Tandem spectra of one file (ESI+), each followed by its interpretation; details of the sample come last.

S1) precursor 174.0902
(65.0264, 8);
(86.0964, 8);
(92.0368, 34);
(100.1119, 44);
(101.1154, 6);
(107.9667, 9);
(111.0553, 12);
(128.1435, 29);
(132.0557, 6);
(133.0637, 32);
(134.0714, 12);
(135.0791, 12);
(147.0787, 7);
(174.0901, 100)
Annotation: Losses from the precursor: HCN to 147.0787. Low-mass fragments fit 134.0714 C7H8N3+, 132.0557 C7H6N3+, 100.1119 C6H14N+, 86.0964 C5H12N+. Often a marker: 86.0964 (leucine or isoleucine immonium); isomers are possible. RT 408 s.

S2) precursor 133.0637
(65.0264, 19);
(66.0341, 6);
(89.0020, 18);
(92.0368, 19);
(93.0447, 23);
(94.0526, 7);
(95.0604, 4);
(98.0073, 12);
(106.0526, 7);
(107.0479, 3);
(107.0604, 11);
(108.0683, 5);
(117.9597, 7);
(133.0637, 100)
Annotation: Losses from the precursor: HCN to 106.0526. Low-mass fragments fit 93.0447 C5H5N2+, 66.0341 C4H4N+. RT 436 s.

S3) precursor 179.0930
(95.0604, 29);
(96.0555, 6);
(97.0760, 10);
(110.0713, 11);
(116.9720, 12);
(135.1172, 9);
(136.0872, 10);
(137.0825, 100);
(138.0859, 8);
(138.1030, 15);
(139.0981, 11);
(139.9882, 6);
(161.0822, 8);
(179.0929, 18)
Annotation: C8H11N4O+; most likely C8H10N4O as [M+H]+. No structure assigned. RT 430 s.
Annotated peaks: m/z 95.0604 C5H7N2+; m/z 96.0555 C4H6N3+; m/z 97.0760 C5H9N2+; m/z 110.0713 C5H8N3+; m/z 136.0872 C7H10N3+; m/z 137.0825 C6H9N4+; m/z 161.0822 C8H9N4+; m/z 179.0929 C8H11N4O+ (precursor)

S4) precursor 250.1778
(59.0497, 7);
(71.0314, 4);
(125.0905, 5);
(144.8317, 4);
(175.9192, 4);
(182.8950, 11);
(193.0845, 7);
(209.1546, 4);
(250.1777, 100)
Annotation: Composition C13H25NNaO2+; not identified further. Another ion of the same compound would help confirm this. RT 431 s.

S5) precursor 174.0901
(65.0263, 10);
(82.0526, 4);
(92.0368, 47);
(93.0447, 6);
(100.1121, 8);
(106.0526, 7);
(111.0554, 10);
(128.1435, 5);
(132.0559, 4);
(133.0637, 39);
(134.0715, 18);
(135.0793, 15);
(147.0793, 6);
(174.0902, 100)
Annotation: Losses from the precursor: HCN to 147.0793. Low-mass fragments fit 134.0715 C7H8N3+, 132.0559 C7H6N3+, 100.1121 C6H14N+. RT 441 s.

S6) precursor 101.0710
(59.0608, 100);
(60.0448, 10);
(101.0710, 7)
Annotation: C4H9N2O+; most likely C4H8N2O as [M+H]+. No structure assigned. Class: Carboxylic acids and derivatives. RT 433 s.
Possible structures for C4H8N2O [M+H]+ (probability): N-(1-aminoethylidene)acetamide, CC(=O)N=C(C)N: 20%; N-(methyliminomethyl)acetamide, CN=CNC(C)=O: 5%; not listed: 75%
Annotated peaks: m/z 59.0608 C2H7N2+; m/z 60.0448 C2H6NO+; m/z 101.0710 C4H9N2O+ (precursor)

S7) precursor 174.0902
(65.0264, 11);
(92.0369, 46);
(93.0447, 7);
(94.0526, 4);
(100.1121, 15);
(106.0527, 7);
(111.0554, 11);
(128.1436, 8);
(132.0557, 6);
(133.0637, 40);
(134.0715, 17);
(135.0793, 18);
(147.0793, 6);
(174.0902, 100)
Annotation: Losses from the precursor: HCN to 147.0793. Low-mass fragments fit 134.0715 C7H8N3+, 132.0557 C7H6N3+, 100.1121 C6H14N+. RT 430 s.

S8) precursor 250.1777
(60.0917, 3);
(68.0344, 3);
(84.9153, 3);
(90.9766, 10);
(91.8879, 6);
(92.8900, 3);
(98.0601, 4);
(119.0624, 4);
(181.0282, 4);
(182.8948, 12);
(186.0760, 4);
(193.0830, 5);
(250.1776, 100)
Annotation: Composition C13H25NNaO2+; not identified further. Another ion of the same compound would help confirm this. RT 409 s.

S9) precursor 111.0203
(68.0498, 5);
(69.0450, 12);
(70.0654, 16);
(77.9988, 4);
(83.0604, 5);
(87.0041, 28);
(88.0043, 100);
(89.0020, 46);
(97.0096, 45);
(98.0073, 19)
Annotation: Unassigned. RT 407 s.

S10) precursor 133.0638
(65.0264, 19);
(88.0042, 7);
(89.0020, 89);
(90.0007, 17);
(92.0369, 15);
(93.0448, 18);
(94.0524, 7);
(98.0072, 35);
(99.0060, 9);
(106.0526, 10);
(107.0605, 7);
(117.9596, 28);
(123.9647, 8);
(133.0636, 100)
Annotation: Losses from the precursor: HCN to 106.0526. Low-mass fragments fit 93.0448 C5H5N2+. RT 425 s.

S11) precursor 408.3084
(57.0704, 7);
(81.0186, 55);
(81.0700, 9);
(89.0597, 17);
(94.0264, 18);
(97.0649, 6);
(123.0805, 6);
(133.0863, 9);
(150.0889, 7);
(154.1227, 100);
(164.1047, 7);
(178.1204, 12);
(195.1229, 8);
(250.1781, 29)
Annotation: Tentative composition C22H43NNaO4+. Another ion of the same compound would help confirm this. RT 433 s.
Annotated peaks: m/z 57.0704 C4H9+; m/z 81.0186 CH5O4+; m/z 81.0700 C6H9+; m/z 94.0264 C3H5NNaO+; m/z 97.0649 C6H9O+; m/z 123.0805 C8H11O+; m/z 150.0889 C7H13NNaO+; m/z 154.1227 C9H16NO+; m/z 164.1047 C8H15NNaO+; m/z 178.1204 C9H17NNaO+; m/z 250.1781 C13H25NNaO2+

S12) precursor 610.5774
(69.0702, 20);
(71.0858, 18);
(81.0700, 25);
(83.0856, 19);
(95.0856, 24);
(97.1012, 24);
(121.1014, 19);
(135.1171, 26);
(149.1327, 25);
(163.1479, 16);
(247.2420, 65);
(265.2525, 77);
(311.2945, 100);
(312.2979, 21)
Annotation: [M+NH4]+ of C38H72O4; a weak lead is 2-[(Z)-octadec-9-enoyl]oxyethyl octadecanoate, CCCCCCCCC=CCCCCCCCC(=O)OCCOC(=O)CCCCCCCCCCCCCCCCC or something close to it. Class: Fatty Acyls. RT 422 s.
Annotated peaks: m/z 69.0702 C5H9+; m/z 71.0858 C5H11+; m/z 81.0700 C6H9+; m/z 83.0856 C6H11+; m/z 95.0856 C7H11+; m/z 97.1012 C7H13+; m/z 121.1014 C9H13+; m/z 135.1171 C10H15+; m/z 149.1327 C11H17+; m/z 163.1479 C12H19+; m/z 247.2420 C18H31+; m/z 265.2525 C18H33O+; m/z 311.2945 C20H39O2+

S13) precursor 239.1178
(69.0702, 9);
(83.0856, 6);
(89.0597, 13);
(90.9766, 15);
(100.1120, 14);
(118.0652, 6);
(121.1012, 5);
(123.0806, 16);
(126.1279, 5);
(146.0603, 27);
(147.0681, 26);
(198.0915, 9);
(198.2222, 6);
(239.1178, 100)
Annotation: Tentative composition C15H15N2O+. This scan alone may not settle the call. RT 427 s.
Annotated peaks: m/z 69.0702 C5H9+; m/z 118.0652 C8H8N+; m/z 123.0806 C8H11O+; m/z 146.0603 C9H8NO+; m/z 147.0681 C9H9NO+•; m/z 198.0915 C13H12NO+; m/z 239.1178 C15H15N2O+ (precursor)

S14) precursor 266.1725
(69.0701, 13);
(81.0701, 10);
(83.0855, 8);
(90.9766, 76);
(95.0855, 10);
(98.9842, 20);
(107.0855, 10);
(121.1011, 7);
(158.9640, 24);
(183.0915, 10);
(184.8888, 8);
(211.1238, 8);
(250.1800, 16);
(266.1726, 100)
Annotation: Composition C13H25NNaO3+; not identified further. Another ion of the same compound would help confirm this. RT 412 s.

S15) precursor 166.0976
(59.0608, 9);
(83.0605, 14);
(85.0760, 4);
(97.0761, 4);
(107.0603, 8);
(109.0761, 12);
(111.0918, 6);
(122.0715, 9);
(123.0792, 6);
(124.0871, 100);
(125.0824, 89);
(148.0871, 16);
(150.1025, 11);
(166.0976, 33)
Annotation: C8H12N3O+; most likely C8H11N3O as [M+H]+. No structure assigned. RT 428 s.
Possible structures for C8H11N3O [M+H]+ (probability): N-(2,5-dimethylpyrimidin-4-yl)acetamide, CC(=O)Nc1nc(C)ncc1C (in silico): 9%; CC(=O)Nc1cnc(C)nc1C (in silico): 4%; CC(=O)Nc1nc(C)cnc1C (in silico): 4%; not listed: 83%
Annotated peaks: m/z 59.0608 C2H7N2+; m/z 83.0605 C4H7N2+; m/z 85.0760 C4H9N2+; m/z 97.0761 C5H9N2+; m/z 107.0603 C6H7N2+; m/z 109.0761 C6H9N2+; m/z 111.0918 C6H11N2+; m/z 122.0715 C6H8N3+; m/z 124.0871 C6H10N3+; m/z 148.0871 C8H10N3+; m/z 166.0976 C8H12N3O+ (precursor)

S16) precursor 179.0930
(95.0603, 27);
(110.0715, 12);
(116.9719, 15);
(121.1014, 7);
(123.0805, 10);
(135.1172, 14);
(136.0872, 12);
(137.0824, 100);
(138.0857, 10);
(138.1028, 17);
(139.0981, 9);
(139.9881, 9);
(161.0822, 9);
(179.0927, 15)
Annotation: C8H11N4O+; most likely C8H10N4O as [M+H]+. No structure assigned. RT 419 s.
Annotated peaks: m/z 95.0603 C5H7N2+; m/z 110.0715 C5H8N3+; m/z 136.0872 C7H10N3+; m/z 137.0824 C6H9N4+; m/z 161.0822 C8H9N4+; m/z 179.0927 C8H11N4O+ (precursor)

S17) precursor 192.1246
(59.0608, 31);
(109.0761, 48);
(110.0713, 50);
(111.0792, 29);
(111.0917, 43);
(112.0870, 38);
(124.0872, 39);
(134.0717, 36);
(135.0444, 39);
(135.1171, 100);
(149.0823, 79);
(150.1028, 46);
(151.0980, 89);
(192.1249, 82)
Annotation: Tentative composition C9H14N5+. RT 429 s.
Annotated peaks: m/z 59.0608 C2H7N2+; m/z 109.0761 C6H9N2+; m/z 110.0713 C5H8N3+; m/z 111.0917 C6H11N2+; m/z 112.0870 C5H10N3+; m/z 124.0872 C6H10N3+; m/z 134.0717 C7H8N3+; m/z 149.0823 C7H9N4+; m/z 150.1028 C8H12N3+; m/z 151.0980 C7H11N4+; m/z 192.1249 C9H14N5+ (precursor)

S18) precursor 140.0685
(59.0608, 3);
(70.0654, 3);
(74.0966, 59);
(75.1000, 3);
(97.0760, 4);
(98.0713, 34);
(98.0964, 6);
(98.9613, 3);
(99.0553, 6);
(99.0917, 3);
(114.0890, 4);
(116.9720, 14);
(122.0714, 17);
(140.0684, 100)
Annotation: Low-mass fragments fit 99.0553 C4H7N2O+, 98.0713 C4H8N3+, 70.0654 C4H8N+. RT 416 s.

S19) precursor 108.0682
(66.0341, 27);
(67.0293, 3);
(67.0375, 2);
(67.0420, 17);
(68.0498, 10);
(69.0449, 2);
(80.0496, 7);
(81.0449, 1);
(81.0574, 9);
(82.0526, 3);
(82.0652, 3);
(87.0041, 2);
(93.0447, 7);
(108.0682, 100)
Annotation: Losses from the precursor: HCN to 81.0574. Low-mass fragments fit 93.0447 C5H5N2+, 81.0449 C4H5N2+, 80.0496 C5H6N+, 69.0449 C3H5N2+, 68.0498 C4H6N+, 67.0293 C3H3N2+, 66.0341 C4H4N+. RT 420 s.

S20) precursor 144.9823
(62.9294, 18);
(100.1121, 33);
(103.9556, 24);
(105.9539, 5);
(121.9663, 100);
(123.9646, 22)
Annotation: Reads as inorganic or metal-containing ion. RT 407 s.

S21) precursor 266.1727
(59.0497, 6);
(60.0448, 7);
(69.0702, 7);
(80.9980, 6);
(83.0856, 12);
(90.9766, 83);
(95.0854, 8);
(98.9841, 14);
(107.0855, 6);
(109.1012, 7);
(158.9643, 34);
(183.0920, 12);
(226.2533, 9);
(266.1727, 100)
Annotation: Composition C13H25NNaO3+; not identified further. Another ion of the same compound would help confirm this. Some main peaks are unassigned, so the spectrum may be mixed. RT 433 s.

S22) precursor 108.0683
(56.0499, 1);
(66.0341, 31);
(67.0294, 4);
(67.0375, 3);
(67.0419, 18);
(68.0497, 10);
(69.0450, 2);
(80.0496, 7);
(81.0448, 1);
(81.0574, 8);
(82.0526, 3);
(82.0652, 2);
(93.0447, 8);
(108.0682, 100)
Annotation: Losses from the precursor: HCN to 81.0574. Low-mass fragments fit 93.0447 C5H5N2+, 80.0496 C5H6N+, 69.0450 C3H5N2+, 68.0497 C4H6N+, 67.0294 C3H3N2+, 66.0341 C4H4N+. RT 441 s.

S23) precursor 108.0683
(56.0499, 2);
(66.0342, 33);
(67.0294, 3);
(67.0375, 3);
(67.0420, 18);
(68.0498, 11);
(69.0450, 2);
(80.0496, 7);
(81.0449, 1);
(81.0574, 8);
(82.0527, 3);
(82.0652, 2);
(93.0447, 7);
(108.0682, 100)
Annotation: Losses from the precursor: HCN to 81.0574. Low-mass fragments fit 93.0447 C5H5N2+, 80.0496 C5H6N+, 69.0450 C3H5N2+, 68.0498 C4H6N+, 67.0294 C3H3N2+, 66.0342 C4H4N+. RT 431 s.

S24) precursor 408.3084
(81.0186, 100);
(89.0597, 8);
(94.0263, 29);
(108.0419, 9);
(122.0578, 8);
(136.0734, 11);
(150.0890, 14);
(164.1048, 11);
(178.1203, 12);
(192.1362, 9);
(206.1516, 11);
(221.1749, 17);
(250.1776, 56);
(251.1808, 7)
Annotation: Low-mass fragments fit 89.0597 C4H9O2+. RT 422 s.

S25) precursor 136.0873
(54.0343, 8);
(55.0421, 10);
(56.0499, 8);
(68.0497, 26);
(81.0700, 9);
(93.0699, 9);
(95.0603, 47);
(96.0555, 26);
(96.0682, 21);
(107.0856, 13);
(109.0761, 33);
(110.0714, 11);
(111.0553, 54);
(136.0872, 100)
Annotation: Tentative composition C7H10N3+. RT 412 s.
Annotated peaks: m/z 54.0343 C3H4N+; m/z 56.0499 C3H6N+; m/z 68.0497 C4H6N+; m/z 81.0700 C6H9+; m/z 95.0603 C5H7N2+; m/z 96.0555 C4H6N3+; m/z 109.0761 C6H9N2+; m/z 110.0714 C5H8N3+; m/z 136.0872 C7H10N3+ (precursor)

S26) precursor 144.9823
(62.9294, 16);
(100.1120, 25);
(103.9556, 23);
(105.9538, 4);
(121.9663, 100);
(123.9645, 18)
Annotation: Reads as inorganic or metal-containing ion. RT 422 s.

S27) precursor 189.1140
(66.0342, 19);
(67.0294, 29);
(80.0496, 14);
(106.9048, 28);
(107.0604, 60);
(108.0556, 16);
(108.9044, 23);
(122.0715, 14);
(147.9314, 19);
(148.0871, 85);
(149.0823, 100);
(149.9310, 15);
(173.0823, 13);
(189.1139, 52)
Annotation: Tentative composition C10H13N4+. RT 435 s.
Annotated peaks: m/z 66.0342 C4H4N+; m/z 67.0294 C3H3N2+; m/z 80.0496 C5H6N+; m/z 107.0604 C6H7N2+; m/z 108.0556 C5H6N3+; m/z 122.0715 C6H8N3+; m/z 148.0871 C8H10N3+; m/z 149.0823 C7H9N4+; m/z 173.0823 C9H9N4+; m/z 189.1139 C10H13N4+ (precursor)

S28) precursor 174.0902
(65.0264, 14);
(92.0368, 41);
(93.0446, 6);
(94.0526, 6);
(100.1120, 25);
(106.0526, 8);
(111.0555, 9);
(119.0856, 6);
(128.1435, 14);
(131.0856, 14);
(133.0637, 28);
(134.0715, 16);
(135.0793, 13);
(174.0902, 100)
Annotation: Losses from the precursor: HNCO to 131.0856. Low-mass fragments fit 134.0715 C7H8N3+, 131.0856 C10H11+, 119.0856 C9H11+, 100.1120 C6H14N+. RT 419 s.

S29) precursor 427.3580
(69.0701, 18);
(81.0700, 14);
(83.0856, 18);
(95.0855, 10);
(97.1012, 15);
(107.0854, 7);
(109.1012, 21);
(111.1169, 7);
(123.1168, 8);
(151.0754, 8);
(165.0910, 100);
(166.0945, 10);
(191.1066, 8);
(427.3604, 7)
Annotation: [M+H]+ of C29H46O2; a weak lead is CC(C)=CCCC(C)=CCCC(C)CCCC1(C)CCc2c(C)c(O)c(C)c(C)c2O1 or something close to it. Class: Prenol lipids. RT 420 s.
Possible structures for C29H46O2 [M+H]+ (probability): CC(C)=CCCC(C)=CCCC(C)CCCC1(C)CCc2c(C)c(O)c(C)c(C)c2O1: 33%; not listed: 67%
Annotated peaks: m/z 69.0701 C5H9+; m/z 81.0700 C6H9+; m/z 83.0856 C6H11+; m/z 95.0855 C7H11+; m/z 97.1012 C7H13+; m/z 107.0854 C8H11+; m/z 109.1012 C8H13+; m/z 111.1169 C8H15+; m/z 123.1168 C9H15+; m/z 151.0754 C9H11O2+; m/z 165.0910 C10H13O2+; m/z 191.1066 C12H15O2+; m/z 427.3604 C29H47O2+ (precursor)

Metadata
Sample origin: Homo sapiens
Instrument: Q Exactive
Preparation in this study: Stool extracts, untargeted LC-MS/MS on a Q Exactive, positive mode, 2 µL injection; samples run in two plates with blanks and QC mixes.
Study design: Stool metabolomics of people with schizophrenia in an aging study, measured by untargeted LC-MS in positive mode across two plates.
Clinical group: schizophrenia
Material: stool
Method: positive mode, Q Exactive
Project: Schizophrenia and aging study
